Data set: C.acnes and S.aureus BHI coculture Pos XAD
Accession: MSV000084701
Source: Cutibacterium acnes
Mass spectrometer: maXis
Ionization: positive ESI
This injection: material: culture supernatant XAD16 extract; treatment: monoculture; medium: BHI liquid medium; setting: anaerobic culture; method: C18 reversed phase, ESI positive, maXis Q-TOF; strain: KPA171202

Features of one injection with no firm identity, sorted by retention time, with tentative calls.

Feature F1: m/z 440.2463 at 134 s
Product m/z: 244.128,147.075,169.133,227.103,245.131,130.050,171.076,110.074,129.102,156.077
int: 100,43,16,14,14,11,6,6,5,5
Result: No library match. No formula scored well. Fragments with one fitting formula: 171.076 C7H11N2O3+, 169.133 C9H17N2O+.

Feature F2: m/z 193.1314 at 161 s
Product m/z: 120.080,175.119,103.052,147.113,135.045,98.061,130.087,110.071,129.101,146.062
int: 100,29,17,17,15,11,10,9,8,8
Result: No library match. No formula scored well. Fragments with one fitting formula: 120.080 C8H10N+.

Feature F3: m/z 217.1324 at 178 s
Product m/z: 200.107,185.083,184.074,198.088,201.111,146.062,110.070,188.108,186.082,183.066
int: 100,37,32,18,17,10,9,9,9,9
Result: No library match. No formula scored well. Precursor loses NH3 to 200.107.
